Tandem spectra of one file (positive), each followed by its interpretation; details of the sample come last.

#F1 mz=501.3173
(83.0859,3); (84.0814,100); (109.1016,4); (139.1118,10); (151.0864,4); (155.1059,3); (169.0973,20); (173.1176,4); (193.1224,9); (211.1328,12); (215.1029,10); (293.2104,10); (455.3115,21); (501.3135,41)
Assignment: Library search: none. Candidate ion formulas, none certain: C25H45N2O8+ (score 0.88, explains 85%). Top candidate: [M+H]+ of C25H44N2O8. Assuming C25H45N2O8+: fragments: 455.3115 C24H43N2O6+, 211.1328 C12H19O3+, 169.0973 C8H13N2O2+, 84.0814 C5H10N+. Precursor loses CH2O2 to 455.3115. RT 265 s.

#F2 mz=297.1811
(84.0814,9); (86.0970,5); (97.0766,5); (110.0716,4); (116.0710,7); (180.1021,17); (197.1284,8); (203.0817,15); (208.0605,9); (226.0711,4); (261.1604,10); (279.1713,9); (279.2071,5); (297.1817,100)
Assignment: Best ion formula, uncertain: C15H25N2O4+. RT 23 s.

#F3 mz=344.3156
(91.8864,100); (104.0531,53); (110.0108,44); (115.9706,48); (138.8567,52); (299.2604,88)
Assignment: Ion formula C20H42NO3+; adduct and structure open. RT 411 s.

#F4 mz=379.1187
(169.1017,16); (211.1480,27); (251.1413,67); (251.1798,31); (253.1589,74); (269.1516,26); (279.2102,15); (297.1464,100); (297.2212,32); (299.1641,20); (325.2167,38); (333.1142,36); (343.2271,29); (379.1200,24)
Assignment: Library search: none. No formula scored well. Precursor loses CH2O2 to 333.1142. Fragments with one fitting formula: 169.1017 C13H13+. RT 274 s.

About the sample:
Species: Mus musculus
MS platform: Q Exactive
Preparation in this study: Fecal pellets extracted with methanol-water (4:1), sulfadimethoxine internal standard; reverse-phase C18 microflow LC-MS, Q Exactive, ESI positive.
Treatment: iron-supplemented diet (0.6% Fe)
Material: feces
Method: C18 reverse phase, ESI positive, Q Exactive, microflow
Health: healthy
Extract: methanol-water (4:1)
Diet phase: returned to normal diet
Time: day 82
Data set: 09182020 Mouse diet study microflow
Keywords: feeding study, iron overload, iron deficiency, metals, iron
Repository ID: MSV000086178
